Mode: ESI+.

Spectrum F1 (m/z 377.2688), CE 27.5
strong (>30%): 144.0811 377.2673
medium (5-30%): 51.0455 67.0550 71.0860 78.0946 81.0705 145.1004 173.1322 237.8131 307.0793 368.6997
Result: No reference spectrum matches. No confident formula. By mass alone: 173.1322 C13H17+, 144.0811 C10H10N+, 81.0705 C6H9+, 71.0860 C5H11+.

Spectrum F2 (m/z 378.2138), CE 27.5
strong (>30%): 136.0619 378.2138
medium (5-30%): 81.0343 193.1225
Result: Tentative composition C18H28N5O4+.
Fragment ions: 81.0343 C5H5O+; 136.0619 C5H6N5+; 193.1225 C12H17O2+; 378.2138 C18H28N5O4+ precursor
Candidates for C18H27N5O4 [M+H]+, with the chance of each: COC(=O)CCCCCCCC1OC(n2cnc3c(N)ncnc32)CC1O (in silico) 0.13; something else 0.87

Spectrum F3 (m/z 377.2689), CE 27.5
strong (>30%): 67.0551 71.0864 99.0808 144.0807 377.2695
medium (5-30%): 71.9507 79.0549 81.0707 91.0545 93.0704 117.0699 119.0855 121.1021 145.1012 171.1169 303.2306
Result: Tentative composition C23H37O4+.
Fragment ions: 67.0551 C5H7+; 71.0864 C5H11+; 79.0549 C6H7+; 81.0707 C6H9+; 91.0545 C7H7+; 93.0704 C7H9+; 99.0808 C6H11O+; 117.0699 C9H9+; 119.0855 C9H11+; 121.1021 C9H13+; 145.1012 C11H13+; 171.1169 C13H15+; 377.2695 C23H37O4+ precursor

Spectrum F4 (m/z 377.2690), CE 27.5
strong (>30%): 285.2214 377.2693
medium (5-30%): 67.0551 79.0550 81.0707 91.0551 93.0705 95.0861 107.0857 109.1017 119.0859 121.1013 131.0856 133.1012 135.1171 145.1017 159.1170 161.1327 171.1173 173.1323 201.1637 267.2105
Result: Likely the lipid MG 20:5 (C23H36O4, [M+H]+).
Fragment ions: 67.0551 C5H7+; 79.0550 C6H7+; 81.0707 C6H9+; 91.0551 C7H7+; 93.0705 C7H9+; 95.0861 C7H11+; 107.0857 C8H11+; 109.1017 C8H13+; 119.0859 C9H11+; 121.1013 C9H13+; 131.0856 C10H11+; 133.1012 C10H13+; 135.1171 C10H15+; 145.1017 C11H13+; 159.1170 C12H15+; 161.1327 C12H17+; 171.1173 C13H15+; 173.1323 C13H17+; 201.1637 C15H21+; 267.2105 C20H27+; 285.2214 C20H29O+; 377.2693 C23H37O4+ precursor

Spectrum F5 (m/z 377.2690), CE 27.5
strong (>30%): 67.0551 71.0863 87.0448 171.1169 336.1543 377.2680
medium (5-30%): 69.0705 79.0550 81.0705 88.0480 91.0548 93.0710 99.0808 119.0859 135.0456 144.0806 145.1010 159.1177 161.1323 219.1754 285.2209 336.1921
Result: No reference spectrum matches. No confident formula. By mass alone: 171.1169 C13H15+, 161.1323 C12H17+, 145.1010 C11H13+, 144.0806 C10H10N+, 119.0859 C9H11+, 99.0808 C6H11O+, 91.0548 C7H7+, 87.0448 C4H7O2+, 81.0705 C6H9+, 69.0705 C5H9+.

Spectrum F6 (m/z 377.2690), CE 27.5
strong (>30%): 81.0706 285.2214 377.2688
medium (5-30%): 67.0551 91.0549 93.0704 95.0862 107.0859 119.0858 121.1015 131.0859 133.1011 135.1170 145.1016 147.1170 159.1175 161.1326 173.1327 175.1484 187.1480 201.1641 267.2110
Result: Likely the lipid MG 20:5 (C23H36O4, [M+H]+).
Fragment ions: 67.0551 C5H7+; 81.0706 C6H9+; 91.0549 C7H7+; 93.0704 C7H9+; 95.0862 C7H11+; 107.0859 C8H11+; 119.0858 C9H11+; 121.1015 C9H13+; 131.0859 C10H11+; 133.1011 C10H13+; 135.1170 C10H15+; 145.1016 C11H13+; 147.1170 C11H15+; 159.1175 C12H15+; 161.1326 C12H17+; 173.1327 C13H17+; 175.1484 C13H19+; 187.1480 C14H19+; 201.1641 C15H21+; 267.2110 C20H27+; 285.2214 C20H29O+; 377.2688 C23H37O4+ precursor

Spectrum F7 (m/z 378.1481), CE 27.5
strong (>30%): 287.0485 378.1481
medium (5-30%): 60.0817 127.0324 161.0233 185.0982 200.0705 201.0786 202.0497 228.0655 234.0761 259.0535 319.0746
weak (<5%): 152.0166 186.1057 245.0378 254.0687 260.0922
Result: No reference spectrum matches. Formula candidates: C18H24N3O4S+ 0.53. Top candidate: [M+H]+ of C18H23N3O4S. Assuming C18H24N3O4S+: main product ions: 319.0746 C15H15N2O4S+, 260.0922 C14H14NO4+, 259.0535 C13H11N2O2S+, 245.0378 C12H9N2O2S+, 234.0761 C12H12NO4+, 228.0655 C13H10NO3+, 202.0497 C11H8NO3+, 186.1057 C8H16N3S+, 161.0233 C9H5O3+, 152.0166 C7H6NOS+, 127.0324 C5H7N2S+, 60.0817 C3H10N+. Mass differences fit C3H9N to 319.0746.

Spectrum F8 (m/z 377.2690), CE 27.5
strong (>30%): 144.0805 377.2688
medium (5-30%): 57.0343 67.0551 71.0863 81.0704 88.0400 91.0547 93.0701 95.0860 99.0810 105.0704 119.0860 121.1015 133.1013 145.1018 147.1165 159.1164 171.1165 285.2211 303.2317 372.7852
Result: Tentative composition C23H37O4+.
Fragment ions: 57.0343 C3H5O+; 67.0551 C5H7+; 71.0863 C5H11+; 81.0704 C6H9+; 91.0547 C7H7+; 93.0701 C7H9+; 95.0860 C7H11+; 99.0810 C6H11O+; 105.0704 C8H9+; 119.0860 C9H11+; 121.1015 C9H13+; 133.1013 C10H13+; 145.1018 C11H13+; 147.1165 C11H15+; 159.1164 C12H15+; 171.1165 C13H15+; 285.2211 C20H29O+; 303.2317 C20H31O2+; 377.2688 C23H37O4+ precursor

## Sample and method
Source given for the study: Selaginella moellendorffii
Acquired on: Q Exactive
Title: Reference metabolome of Selaginella moellendorffii, several tissues, redundant spectra removed
